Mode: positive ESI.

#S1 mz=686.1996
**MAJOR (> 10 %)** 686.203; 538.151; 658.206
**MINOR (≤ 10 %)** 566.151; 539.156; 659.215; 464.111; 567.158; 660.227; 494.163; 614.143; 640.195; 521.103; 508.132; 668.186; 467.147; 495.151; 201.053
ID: Mass differences fit CO to 658.206, CH2O2 to 640.195. Ranked ion formulas (unconfirmed): C38H33NNaO10+ (score 0.31, explains 90%). Eluted at 8.6 min.

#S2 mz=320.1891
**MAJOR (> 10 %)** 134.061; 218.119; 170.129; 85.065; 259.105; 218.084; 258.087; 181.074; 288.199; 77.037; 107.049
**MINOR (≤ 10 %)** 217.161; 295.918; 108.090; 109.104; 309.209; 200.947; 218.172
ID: Ranked ion formulas (unconfirmed): C15H30NO4S+ (score 0.13, explains 40%). Eluted at 8.5 min.

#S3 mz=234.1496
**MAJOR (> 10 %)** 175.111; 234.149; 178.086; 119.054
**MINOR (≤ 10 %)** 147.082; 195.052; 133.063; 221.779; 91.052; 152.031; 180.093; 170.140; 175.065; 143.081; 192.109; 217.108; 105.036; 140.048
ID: Best ion formula, uncertain: C14H20NO2+. Eluted at 8.4 min.
Peak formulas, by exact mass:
  m/z 147.082 C10H11O+ loss of C4H9NO
  m/z 175.111 C12H15O+ loss of C2H5NO
  m/z 178.086 C10H12NO2+ loss of C4H8
  m/z 234.149 C14H20NO2+ (precursor)

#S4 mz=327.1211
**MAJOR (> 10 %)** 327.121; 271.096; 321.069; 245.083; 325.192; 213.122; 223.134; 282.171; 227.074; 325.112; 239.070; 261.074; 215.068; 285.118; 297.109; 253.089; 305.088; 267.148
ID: Best ion formula, uncertain: C17H20NaO5+. A better scan would help confirm this. Eluted at 6.0 min.

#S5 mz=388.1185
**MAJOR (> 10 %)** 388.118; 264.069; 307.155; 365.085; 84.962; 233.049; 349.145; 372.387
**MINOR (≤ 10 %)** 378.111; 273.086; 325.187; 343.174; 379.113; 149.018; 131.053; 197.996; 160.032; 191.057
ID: Best ion formula, uncertain: C21H19NNaO5+. Another ion of the same compound would help confirm this. Eluted at 7.1 min.

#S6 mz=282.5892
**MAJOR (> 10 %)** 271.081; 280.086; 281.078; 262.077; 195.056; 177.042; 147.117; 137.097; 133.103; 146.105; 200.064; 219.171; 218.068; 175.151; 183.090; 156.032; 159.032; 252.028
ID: No confident match or formula. Eluted at 7.8 min.

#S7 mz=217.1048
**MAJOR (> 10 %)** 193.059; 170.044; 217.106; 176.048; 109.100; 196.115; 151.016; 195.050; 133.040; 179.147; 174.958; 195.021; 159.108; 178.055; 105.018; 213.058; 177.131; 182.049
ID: Small ions: 105.018 C3H5O4+. Eluted at 8.2 min.

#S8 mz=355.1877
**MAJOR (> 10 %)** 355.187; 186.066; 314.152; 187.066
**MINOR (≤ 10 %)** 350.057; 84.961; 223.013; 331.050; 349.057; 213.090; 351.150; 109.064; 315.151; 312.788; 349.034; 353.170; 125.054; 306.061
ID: Best ion formula, uncertain: C20H28NaO4+. Eluted at 8.5 min.

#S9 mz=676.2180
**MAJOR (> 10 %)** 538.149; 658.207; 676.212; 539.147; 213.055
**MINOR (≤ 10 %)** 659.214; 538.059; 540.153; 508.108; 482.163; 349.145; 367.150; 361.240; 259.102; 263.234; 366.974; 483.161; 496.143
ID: Mass differences fit H2O to 658.207. Ranked ion formulas (unconfirmed): C39H34NO10+ (score 0.70, explains 88%); C37H35NNaO10+ (score 0.26, explains 96%). If right, neutral C39H33NO10, [M+H]+. If C39H34NO10+: assigned ions: 658.207 C39H32NO9+, 539.147 C35H23O6+, 538.149 C31H24NO8+, 508.108 C29H18NO8+, 482.163 C29H24NO6+, 349.145 C22H21O4+, 213.055 C13H9O3+. Eluted at 6.8 min.

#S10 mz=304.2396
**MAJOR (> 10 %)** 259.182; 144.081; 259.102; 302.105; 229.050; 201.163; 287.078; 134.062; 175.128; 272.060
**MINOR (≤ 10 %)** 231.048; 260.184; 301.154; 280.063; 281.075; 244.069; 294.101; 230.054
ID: Mass differences fit C2H7N to 259.182. Small ions: 144.081 C10H10N+. Eluted at 5.2 min.

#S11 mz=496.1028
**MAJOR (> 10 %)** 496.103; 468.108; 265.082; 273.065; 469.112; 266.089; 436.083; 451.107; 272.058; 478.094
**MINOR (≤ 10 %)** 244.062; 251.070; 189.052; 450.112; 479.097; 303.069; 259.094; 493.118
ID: Mass differences fit H2O to 478.094, CO to 468.108, C2H4O2 to 436.083. Ranked ion formulas (unconfirmed): C23H23NNaO8S+ (score 0.40, explains 87%). Eluted at 6.2 min.

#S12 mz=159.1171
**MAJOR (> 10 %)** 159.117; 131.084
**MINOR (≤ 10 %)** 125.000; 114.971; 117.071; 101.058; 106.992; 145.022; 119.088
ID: Best ion formula, uncertain: C12H15+. This spectrum alone may not be enough to confirm it. Eluted at 6.4 min.

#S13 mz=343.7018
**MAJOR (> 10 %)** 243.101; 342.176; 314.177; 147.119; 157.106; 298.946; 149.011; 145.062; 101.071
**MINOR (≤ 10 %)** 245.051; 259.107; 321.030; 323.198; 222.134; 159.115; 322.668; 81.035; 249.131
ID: Small ions: 101.071 C4H9N2O+, 81.035 C5H5O+. Eluted at 7.4 min.

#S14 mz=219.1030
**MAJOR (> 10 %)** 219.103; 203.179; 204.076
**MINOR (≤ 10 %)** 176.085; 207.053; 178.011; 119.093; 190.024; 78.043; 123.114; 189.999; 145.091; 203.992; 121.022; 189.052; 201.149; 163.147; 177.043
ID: Best ion formula, uncertain: C13H15O3+. A better scan would help confirm this. Eluted at 5.0 min.

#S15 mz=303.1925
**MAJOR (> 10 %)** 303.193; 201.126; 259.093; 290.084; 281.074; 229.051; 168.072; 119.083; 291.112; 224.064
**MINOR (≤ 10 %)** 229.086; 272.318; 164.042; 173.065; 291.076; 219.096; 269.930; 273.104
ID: Best ion formula, uncertain: C17H28NaO3+. A better scan would help confirm this. Eluted at 6.9 min.

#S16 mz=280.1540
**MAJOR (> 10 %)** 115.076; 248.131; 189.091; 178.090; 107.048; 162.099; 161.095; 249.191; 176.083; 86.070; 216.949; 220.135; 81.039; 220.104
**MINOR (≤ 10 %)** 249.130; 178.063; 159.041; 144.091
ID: Best ion formula, uncertain: C15H22NO4+. Eluted at 6.2 min.
Peak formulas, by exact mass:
  m/z 107.048 C7H7O+
  m/z 115.076 C6H11O2+
  m/z 161.095 C11H13O+
  m/z 189.091 C12H13O2+ loss of C3H9NO2
  m/z 220.135 C13H18NO2+ loss of C2H4O2

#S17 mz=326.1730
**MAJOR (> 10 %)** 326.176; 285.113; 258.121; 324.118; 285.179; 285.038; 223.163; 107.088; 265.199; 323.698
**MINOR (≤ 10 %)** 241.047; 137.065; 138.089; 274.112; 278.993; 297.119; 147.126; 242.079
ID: Best ion formula, uncertain: C20H24NO3+. A better scan would help confirm this. Much of the strong signal is not assigned to this ion. Eluted at 7.4 min.

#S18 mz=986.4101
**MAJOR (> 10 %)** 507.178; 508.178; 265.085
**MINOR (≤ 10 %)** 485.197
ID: Best ion formula, uncertain: C60H60NO12+. Another ion of the same compound would help confirm this. Eluted at 7.9 min.
Peak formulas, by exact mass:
  m/z 265.085 C17H13O3+
  m/z 485.197 C30H29O6+
  m/z 508.178 C31H26NO6+

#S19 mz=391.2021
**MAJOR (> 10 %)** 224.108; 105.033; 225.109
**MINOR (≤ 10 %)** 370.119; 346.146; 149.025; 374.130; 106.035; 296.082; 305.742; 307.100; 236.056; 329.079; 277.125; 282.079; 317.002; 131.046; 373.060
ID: Ranked ion formulas (unconfirmed): C24H27N2O3+ (score 0.37, explains 48%). Eluted at 6.3 min.

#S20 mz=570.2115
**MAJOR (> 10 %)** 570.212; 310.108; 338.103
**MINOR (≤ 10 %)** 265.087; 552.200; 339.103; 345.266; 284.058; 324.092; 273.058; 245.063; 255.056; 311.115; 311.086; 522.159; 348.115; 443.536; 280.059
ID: Mass differences fit H2O to 552.200. Ranked ion formulas (unconfirmed): C26H37NO11P+ (score 0.22, explains 96%). Eluted at 6.9 min.

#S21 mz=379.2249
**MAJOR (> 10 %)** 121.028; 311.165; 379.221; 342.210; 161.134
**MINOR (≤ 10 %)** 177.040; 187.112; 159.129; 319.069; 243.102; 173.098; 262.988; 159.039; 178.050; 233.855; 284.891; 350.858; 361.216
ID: Mass differences fit C5H8 to 311.165. Small ions: 161.134 C12H17+. Eluted at 8.3 min.

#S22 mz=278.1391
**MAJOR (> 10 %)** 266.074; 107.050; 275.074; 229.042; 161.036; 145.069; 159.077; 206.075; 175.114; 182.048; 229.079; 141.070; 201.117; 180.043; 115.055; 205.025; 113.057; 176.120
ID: Small ions: 141.070 C11H9+, 115.055 C9H7+. Eluted at 6.2 min.

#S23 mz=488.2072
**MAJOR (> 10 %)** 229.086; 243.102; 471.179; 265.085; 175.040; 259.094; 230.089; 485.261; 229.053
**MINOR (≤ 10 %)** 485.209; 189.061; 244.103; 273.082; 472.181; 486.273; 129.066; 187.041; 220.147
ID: Best ion formula, uncertain: C29H30NO6+. Eluted at 8.1 min.
Peak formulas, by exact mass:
  m/z 175.040 C10H7O3+
  m/z 187.041 C11H7O3+
  m/z 229.086 C14H13O3+
  m/z 243.102 C15H15O3+
  m/z 265.085 C17H13O3+
  m/z 471.179 C29H27O6+ loss of NH3

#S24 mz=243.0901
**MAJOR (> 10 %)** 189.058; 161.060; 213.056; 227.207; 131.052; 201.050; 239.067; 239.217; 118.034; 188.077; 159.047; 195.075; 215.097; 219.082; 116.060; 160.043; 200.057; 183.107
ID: Mass differences fit CO to 215.097, 3 H2O to 189.058. Eluted at 6.0 min.

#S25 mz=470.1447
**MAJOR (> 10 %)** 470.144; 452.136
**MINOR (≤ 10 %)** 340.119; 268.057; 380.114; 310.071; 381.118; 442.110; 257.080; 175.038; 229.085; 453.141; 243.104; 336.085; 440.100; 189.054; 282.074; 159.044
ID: Mass differences fit H2O to 452.136. Ranked ion formulas (unconfirmed): C22H25NNaO9+ (score 0.13, explains 96%). Eluted at 6.4 min.

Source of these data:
Organism: Citrus sinensis
MS platform: maXis 4G
Preparation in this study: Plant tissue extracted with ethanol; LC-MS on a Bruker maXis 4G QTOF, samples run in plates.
Sample metadata: health: Sick; genotype: rootstock: Sour Orange; strain: Parson Brown; material: Roots; hlb disease rating: 4.5
Title: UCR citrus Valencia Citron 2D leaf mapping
